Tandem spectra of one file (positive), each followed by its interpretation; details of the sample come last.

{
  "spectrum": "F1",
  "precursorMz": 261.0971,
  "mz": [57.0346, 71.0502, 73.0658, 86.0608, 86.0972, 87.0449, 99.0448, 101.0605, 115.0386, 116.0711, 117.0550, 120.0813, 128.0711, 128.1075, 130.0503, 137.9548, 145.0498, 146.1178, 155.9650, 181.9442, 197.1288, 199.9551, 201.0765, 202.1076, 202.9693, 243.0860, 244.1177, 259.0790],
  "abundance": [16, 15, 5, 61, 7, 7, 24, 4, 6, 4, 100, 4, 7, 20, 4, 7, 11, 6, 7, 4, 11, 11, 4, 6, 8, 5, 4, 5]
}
Tentative composition C11H17O7+. Elutes at 2.1 min.
Ranked candidates for C11H18O8 [M+H-H2O]+: C=C(CCO)C(=O)OCC1OC(O)C(O)C(O)C1O: 13% | other: 87%
Peak formulas, by exact mass: 57.0346 C3H5O+ | 71.0502 C4H7O+ | 73.0658 C4H9O+ | 87.0449 C4H7O2+ | 99.0448 C5H7O2+ | 101.0605 C5H9O2+ | 115.0386 C5H7O3+ | 117.0550 C5H9O3+ | 145.0498 C6H9O4+ | 201.0765 C9H13O5+ (loss of C2H4O2) | 243.0860 C11H15O6+ (loss of H2O)

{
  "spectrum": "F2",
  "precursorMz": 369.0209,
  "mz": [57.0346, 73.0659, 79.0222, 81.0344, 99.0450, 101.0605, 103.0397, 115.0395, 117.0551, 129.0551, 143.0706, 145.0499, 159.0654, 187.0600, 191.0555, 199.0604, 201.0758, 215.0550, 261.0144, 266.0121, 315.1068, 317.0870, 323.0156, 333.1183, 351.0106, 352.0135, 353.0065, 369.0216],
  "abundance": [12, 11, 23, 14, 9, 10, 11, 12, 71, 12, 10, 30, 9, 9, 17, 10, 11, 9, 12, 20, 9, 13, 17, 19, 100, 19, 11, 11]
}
Tentative composition C16H10NaO9+. Elutes at 2.1 min.

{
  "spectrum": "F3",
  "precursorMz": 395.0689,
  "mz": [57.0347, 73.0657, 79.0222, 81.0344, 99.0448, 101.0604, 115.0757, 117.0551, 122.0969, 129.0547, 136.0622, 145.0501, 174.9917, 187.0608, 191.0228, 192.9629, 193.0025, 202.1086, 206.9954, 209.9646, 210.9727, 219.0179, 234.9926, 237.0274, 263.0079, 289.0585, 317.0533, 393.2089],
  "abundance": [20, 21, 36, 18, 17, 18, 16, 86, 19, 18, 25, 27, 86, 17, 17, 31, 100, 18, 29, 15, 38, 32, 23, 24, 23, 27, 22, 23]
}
Fragments with one fitting formula: 136.0622 C5H6N5+, 122.0969 C8H12N+, 117.0551 C5H9O3+, 115.0757 C6H11O2+, 101.0604 C5H9O2+, 99.0448 C5H7O2+, 81.0344 C5H5O+, 73.0657 C4H9O+. Elutes at 2.2 min.

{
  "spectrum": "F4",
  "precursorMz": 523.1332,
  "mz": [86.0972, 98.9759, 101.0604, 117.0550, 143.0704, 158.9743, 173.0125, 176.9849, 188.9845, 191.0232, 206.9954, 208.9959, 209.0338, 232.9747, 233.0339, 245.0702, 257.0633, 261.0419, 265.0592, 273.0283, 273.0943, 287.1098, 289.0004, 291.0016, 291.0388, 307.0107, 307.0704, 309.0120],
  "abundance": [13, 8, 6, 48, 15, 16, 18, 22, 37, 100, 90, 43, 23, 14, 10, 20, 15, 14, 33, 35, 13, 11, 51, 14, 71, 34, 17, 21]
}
Fragments with one fitting formula: 117.0550 C5H9O3+, 101.0604 C5H9O2+, 86.0972 C5H12N+. Elutes at 2.2 min.

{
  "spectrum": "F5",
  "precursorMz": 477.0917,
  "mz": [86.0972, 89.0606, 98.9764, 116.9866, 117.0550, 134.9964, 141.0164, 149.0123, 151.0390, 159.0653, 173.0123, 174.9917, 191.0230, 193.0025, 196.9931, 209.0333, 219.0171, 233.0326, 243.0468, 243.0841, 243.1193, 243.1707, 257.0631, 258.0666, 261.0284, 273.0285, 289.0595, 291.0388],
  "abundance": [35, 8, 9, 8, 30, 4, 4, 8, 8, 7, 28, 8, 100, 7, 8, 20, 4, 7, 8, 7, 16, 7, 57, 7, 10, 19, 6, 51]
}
Fragments with one fitting formula: 117.0550 C5H9O3+, 89.0606 C4H9O2+, 86.0972 C5H12N+. Elutes at 2.2 min.

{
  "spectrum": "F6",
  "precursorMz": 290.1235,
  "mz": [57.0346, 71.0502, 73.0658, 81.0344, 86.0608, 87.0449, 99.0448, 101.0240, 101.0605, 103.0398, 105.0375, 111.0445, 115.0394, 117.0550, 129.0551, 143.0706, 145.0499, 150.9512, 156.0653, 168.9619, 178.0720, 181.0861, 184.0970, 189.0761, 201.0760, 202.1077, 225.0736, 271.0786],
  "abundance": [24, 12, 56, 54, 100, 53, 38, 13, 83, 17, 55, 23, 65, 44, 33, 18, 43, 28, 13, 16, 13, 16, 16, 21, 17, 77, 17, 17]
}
Tentative composition C12H20NO7+. Elutes at 2.3 min.
Peak formulas, by exact mass: 57.0346 C3H5O+ | 71.0502 C4H7O+ | 73.0658 C4H9O+ | 81.0344 C5H5O+ | 86.0608 C4H8NO+ | 87.0449 C4H7O2+ | 99.0448 C5H7O2+ | 101.0240 C4H5O3+ | 101.0605 C5H9O2+ | 103.0398 C4H7O3+ | 111.0445 C6H7O2+ | 115.0394 C5H7O3+ | 117.0550 C5H9O3+ | 129.0551 C6H9O3+ | 145.0499 C6H9O4+ | 156.0653 C7H10NO3+ | 178.0720 C6H12NO5+ | 181.0861 C10H13O3+ | 184.0970 C9H14NO3+ | 189.0761 C8H13O5+ | 201.0760 C9H13O5+ (loss of C3H7NO2) | 202.1077 C9H16NO4+ (loss of C3H4O3)

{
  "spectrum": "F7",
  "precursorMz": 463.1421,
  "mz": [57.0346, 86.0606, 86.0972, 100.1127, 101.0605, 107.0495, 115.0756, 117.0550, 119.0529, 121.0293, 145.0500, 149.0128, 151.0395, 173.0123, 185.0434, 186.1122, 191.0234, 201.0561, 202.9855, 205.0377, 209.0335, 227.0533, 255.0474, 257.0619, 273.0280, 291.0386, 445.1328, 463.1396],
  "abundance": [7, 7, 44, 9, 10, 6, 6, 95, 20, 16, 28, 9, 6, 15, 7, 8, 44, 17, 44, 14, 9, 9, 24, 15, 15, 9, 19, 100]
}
Precursor loses H2O to 445.1328. Fragments with one fitting formula: 117.0550 C5H9O3+, 115.0756 C6H11O2+, 107.0495 C7H7O+, 101.0605 C5H9O2+, 100.1127 C6H14N+, 86.0972 C5H12N+, 86.0606 C4H8NO+. Elutes at 2.3 min.

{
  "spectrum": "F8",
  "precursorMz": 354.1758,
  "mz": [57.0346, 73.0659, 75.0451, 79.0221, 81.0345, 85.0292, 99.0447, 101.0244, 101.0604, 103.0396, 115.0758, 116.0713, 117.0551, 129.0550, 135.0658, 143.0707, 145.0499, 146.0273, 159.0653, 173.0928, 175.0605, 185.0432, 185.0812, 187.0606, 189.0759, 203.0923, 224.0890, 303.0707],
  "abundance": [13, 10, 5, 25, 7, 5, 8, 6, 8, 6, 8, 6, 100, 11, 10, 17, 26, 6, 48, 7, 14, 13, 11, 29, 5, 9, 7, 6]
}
Formula candidates: C14H28NO9+, score 0.56. Under C14H28NO9+: fragments: 203.0923 C9H15O5+, 189.0759 C8H13O5+, 187.0606 C8H11O5+, 185.0812 C9H13O4+, 175.0605 C7H11O5+, 159.0653 C7H11O4+, 145.0499 C6H9O4+, 135.0658 C5H11O4+, 129.0550 C6H9O3+, 117.0551 C5H9O3+, 115.0758 C6H11O2+, 103.0396 C4H7O3+, 101.0604 C5H9O2+, 101.0244 C4H5O3+, 99.0447 C5H7O2+, 85.0292 C4H5O2+, 81.0345 C5H5O+, 75.0451 C3H7O2+, 73.0659 C4H9O+, 57.0346 C3H5O+. Elutes at 2.3 min.

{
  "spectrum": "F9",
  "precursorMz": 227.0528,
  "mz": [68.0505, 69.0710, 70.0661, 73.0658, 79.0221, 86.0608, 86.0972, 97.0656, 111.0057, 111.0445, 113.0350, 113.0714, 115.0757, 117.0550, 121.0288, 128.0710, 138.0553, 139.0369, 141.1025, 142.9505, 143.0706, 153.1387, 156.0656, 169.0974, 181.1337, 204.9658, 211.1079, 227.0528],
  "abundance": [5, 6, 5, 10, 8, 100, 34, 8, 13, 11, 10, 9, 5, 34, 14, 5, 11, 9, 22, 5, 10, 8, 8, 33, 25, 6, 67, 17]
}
Fragments with one fitting formula: 117.0550 C5H9O3+, 115.0757 C6H11O2+, 111.0445 C6H7O2+, 97.0656 C6H9O+. Elutes at 2.3 min.

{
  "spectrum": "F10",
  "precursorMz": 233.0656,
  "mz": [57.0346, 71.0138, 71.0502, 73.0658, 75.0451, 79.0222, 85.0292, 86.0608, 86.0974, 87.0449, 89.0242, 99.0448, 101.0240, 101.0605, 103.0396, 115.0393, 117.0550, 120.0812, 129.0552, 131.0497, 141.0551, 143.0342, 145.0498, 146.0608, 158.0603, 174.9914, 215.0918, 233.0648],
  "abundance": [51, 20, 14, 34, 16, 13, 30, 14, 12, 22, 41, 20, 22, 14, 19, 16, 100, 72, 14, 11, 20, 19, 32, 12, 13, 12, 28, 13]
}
Precursor loses C5H8O4 to 101.0240, C6H10O5 to 71.0138, C6H8O6 to 57.0346. Fragments with one fitting formula: 141.0551 C7H9O3+, 129.0552 C6H9O3+, 117.0550 C5H9O3+, 115.0393 C5H7O3+, 103.0396 C4H7O3+, 101.0605 C5H9O2+, 101.0240 C4H5O3+, 99.0448 C5H7O2+, 89.0242 C3H5O3+, 87.0449 C4H7O2+, 86.0608 C4H8NO+, 85.0292 C4H5O2+, 75.0451 C3H7O2+, 73.0658 C4H9O+. Elutes at 2.4 min.

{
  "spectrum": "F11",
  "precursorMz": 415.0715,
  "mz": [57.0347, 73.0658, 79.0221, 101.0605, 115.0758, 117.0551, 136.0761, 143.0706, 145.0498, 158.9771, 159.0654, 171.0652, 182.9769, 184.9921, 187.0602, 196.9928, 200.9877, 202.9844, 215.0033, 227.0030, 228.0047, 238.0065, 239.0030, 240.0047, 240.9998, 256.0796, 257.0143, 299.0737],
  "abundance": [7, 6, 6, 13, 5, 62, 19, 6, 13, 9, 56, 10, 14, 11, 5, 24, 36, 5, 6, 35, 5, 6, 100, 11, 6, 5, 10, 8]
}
Fragments with one fitting formula: 136.0761 C8H10NO+, 117.0551 C5H9O3+, 115.0758 C6H11O2+, 101.0605 C5H9O2+. Elutes at 2.4 min.

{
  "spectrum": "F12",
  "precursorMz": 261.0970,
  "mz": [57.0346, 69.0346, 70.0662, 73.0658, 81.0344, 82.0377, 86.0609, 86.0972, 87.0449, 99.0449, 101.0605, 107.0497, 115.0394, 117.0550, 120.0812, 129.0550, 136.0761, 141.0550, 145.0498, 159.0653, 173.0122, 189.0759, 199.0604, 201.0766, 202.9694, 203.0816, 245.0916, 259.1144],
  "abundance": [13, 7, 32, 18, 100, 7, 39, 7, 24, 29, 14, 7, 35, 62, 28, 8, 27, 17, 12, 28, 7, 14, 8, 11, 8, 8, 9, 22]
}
Precursor loses C2H4O2 to 201.0766, C6H10O4 to 115.0394, C6H10O5 to 99.0449, C6H12O6 to 81.0344. Fragments with one fitting formula: 141.0550 C7H9O3+, 136.0761 C8H10NO+, 129.0550 C6H9O3+, 120.0812 C8H10N+, 117.0550 C5H9O3+, 115.0394 C5H7O3+, 107.0497 C7H7O+, 101.0605 C5H9O2+, 99.0449 C5H7O2+, 87.0449 C4H7O2+, 86.0972 C5H12N+, 86.0609 C4H8NO+, 81.0344 C5H5O+, 73.0658 C4H9O+. Elutes at 2.4 min.

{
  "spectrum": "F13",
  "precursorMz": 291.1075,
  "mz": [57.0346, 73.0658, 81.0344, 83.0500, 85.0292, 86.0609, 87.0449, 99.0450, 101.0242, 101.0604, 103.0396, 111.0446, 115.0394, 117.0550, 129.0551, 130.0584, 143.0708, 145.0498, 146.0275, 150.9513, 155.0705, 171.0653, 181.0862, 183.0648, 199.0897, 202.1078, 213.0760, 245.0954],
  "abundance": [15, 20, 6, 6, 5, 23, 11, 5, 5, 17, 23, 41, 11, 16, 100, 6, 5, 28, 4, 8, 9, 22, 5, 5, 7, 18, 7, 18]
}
Likely formula C12H18O8 ([M+H]+, ion C12H19O8+). Elutes at 2.4 min.
Peak formulas, by exact mass: 57.0346 C3H5O+ | 73.0658 C4H9O+ | 81.0344 C5H5O+ | 83.0500 C5H7O+ | 85.0292 C4H5O2+ | 87.0449 C4H7O2+ | 99.0450 C5H7O2+ | 101.0242 C4H5O3+ | 101.0604 C5H9O2+ | 103.0396 C4H7O3+ | 111.0446 C6H7O2+ | 115.0394 C5H7O3+ | 117.0550 C5H9O3+ | 129.0551 C6H9O3+ | 145.0498 C6H9O4+ | 155.0705 C8H11O3+ | 171.0653 C8H11O4+ | 181.0862 C10H13O3+ | 183.0648 C9H11O4+ | 213.0760 C10H13O5+ (loss of C2H6O3)

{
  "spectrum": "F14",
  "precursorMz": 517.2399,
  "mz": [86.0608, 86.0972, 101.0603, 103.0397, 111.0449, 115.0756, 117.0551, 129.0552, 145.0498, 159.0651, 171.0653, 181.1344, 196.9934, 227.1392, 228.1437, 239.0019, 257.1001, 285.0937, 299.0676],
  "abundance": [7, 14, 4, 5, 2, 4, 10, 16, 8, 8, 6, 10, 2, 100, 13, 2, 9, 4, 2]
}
Fragments with one fitting formula: 129.0552 C6H9O3+, 117.0551 C5H9O3+, 103.0397 C4H7O3+, 86.0972 C5H12N+, 86.0608 C4H8NO+. Elutes at 2.5 min.

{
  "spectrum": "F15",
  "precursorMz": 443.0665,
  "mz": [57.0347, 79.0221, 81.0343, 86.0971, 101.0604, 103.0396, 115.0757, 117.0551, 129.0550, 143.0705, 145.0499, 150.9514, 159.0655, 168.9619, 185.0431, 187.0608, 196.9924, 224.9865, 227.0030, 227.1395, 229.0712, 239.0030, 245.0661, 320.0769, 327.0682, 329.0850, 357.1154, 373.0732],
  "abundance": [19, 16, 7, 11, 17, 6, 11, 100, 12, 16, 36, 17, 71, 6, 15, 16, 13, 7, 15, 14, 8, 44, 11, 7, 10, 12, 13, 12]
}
Fragments with one fitting formula: 129.0550 C6H9O3+, 117.0551 C5H9O3+, 115.0757 C6H11O2+, 103.0396 C4H7O3+, 101.0604 C5H9O2+, 86.0971 C5H12N+, 81.0343 C5H5O+. Elutes at 2.6 min.

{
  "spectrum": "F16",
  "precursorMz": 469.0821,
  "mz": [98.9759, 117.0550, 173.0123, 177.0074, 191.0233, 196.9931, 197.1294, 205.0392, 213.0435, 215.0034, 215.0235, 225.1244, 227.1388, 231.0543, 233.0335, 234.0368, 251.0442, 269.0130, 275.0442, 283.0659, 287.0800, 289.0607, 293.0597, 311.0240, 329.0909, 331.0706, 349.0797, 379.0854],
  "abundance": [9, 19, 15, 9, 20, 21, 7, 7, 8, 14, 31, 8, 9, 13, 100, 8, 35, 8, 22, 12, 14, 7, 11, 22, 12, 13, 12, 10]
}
Fragments with one fitting formula: 117.0550 C5H9O3+. Elutes at 2.6 min.

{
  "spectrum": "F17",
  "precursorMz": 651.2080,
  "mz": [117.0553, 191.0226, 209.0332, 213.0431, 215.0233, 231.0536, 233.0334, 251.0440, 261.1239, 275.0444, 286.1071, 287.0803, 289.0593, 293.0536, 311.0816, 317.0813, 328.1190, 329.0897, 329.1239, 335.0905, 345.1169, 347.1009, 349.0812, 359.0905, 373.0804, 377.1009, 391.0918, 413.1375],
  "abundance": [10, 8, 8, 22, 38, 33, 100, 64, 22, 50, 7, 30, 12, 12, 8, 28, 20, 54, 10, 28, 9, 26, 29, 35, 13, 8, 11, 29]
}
Fragments with one fitting formula: 117.0553 C5H9O3+. Elutes at 2.6 min.

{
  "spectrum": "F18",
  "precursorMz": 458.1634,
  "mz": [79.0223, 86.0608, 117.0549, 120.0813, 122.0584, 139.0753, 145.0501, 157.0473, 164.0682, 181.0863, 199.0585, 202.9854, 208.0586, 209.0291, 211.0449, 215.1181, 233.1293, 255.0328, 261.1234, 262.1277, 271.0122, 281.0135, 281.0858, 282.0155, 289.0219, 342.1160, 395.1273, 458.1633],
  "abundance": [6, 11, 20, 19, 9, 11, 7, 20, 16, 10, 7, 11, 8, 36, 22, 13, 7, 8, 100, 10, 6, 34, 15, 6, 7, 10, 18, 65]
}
Fragments with one fitting formula: 120.0813 C8H10N+, 117.0549 C5H9O3+, 86.0608 C4H8NO+. Elutes at 2.6 min.

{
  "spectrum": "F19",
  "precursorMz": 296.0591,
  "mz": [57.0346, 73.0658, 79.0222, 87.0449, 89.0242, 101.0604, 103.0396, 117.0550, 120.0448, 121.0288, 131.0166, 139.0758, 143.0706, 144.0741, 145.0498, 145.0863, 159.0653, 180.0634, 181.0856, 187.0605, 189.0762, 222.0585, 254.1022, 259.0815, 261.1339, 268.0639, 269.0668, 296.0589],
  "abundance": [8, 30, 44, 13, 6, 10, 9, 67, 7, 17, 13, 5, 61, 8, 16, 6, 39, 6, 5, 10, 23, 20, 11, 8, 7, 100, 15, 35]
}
Precursor loses C2H2O3 to 222.0585. Fragments with one fitting formula: 117.0550 C5H9O3+, 103.0396 C4H7O3+, 101.0604 C5H9O2+, 89.0242 C3H5O3+, 87.0449 C4H7O2+. Formula candidates: C13H14NO5S+, score 0.40. Elutes at 2.7 min.

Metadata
Source: Fusarium fujikuroi
Instrument: Q Exactive
This injection: material: culture extract; treatment: unconditioned medium control; medium: high-nitrogen ICI medium (60 mM NH4NO3)
Project: Fusarium
Keywords: Co-Culture 10% ICI 100% ICI
Accession: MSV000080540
